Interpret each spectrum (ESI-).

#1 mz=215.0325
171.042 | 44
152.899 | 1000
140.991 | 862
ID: Ion formula probably C5H12O7P-. Much of the strong signal is not assigned to this ion. tR 11.6 min. Energy setting: 35.

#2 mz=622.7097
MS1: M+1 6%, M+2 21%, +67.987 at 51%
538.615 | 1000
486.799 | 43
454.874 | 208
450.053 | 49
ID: Reads as inorganic or metal-containing ion. tR 11.1 min. Energy setting: 35.

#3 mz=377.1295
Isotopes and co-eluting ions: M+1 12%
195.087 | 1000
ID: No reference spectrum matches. Formula candidates: C16H27O6P2-, score 0.21. tR 12.1 min. Energy setting: 35.

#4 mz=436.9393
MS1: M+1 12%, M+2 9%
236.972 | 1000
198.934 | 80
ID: Reads as inorganic or metal-containing ion. tR 14.5 min. Energy setting: 35.

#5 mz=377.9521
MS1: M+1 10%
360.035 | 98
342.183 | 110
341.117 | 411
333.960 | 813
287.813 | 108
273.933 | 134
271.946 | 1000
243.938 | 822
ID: Reads as inorganic or metal-containing ion. tR 16.0 min. Energy setting: 35.

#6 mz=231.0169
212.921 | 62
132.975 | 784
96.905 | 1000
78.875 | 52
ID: Reads as inorganic or metal-containing ion. tR 11.6 min. Energy setting: 35.

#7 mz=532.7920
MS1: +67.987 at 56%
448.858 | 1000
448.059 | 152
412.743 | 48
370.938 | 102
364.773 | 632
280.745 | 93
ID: Reads as inorganic or metal-containing ion. tR 11.2 min. Energy setting: 35.

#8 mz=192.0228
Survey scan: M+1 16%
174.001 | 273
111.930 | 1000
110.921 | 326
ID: Reads as inorganic or metal-containing ion. tR 14.9 min. Energy setting: 35.

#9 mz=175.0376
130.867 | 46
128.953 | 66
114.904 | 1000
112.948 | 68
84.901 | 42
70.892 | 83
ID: Reads as inorganic or metal-containing ion. The spectrum may be mixed. tR 17.3 min. Energy setting: 35.

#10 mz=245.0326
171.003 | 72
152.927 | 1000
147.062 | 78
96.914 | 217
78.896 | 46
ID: Reads as inorganic or metal-containing ion. The spectrum may be mixed. tR 11.7 min. Energy setting: 35.

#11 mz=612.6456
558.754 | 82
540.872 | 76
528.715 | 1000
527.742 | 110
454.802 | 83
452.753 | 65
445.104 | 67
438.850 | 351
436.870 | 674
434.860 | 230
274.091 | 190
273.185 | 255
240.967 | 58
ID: Reads as inorganic or metal-containing ion. The spectrum may be mixed. tR 11.0 min. Energy setting: 35.

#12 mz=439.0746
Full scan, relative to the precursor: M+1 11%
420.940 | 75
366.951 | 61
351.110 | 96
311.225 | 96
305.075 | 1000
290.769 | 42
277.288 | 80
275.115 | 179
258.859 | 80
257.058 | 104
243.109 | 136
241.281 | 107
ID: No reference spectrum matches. Formula candidates: C14H20N2O12P-, score 0.23. tR 14.2 min. Energy setting: 35.

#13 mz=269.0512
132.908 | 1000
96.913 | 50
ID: Reads as inorganic or metal-containing ion. The spectrum may be mixed. tR 11.6 min. Energy setting: 35.

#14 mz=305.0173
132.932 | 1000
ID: Reads as inorganic or metal-containing ion. The spectrum may be mixed. tR 11.6 min. Energy setting: 35.

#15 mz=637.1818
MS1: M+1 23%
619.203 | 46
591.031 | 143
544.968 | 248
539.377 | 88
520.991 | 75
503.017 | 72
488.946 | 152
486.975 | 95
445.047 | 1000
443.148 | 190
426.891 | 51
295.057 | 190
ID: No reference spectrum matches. Formula candidates: C35H29N2O10-, score 0.28. tR 15.8 min. Energy setting: 35.

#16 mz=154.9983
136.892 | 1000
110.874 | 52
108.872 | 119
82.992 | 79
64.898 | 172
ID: Ion formula probably C6H3O5-. Much of the strong signal is not assigned to this ion. tR 14.5 min. Energy setting: 35.

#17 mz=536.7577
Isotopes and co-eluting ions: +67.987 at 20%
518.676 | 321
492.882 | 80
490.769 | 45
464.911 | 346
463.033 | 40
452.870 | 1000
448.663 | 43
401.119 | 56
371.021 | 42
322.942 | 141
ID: Reads as inorganic or metal-containing ion. tR 11.5 min. Energy setting: 35.

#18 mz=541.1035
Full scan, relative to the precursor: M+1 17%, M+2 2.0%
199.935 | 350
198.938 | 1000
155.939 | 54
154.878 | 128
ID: Reads as inorganic or metal-containing ion. tR 14.5 min. Energy setting: 35.

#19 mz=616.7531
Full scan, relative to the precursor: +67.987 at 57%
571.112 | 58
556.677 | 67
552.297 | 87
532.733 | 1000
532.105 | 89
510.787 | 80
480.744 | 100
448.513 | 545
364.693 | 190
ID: Reads as inorganic or metal-containing ion. tR 11.2 min. Energy setting: 35.

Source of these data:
Listed for the study as a whole: Petroselinum crispum, blank sample
Acquired on: LTQ-FT (Thermo Fisher Scientific)
This injection: treatment: cultivation shelf grown, 15N labeled; organism: Petroselinum crispum; cultivar: Paramount
Data set: LC-MS analysis of parsley
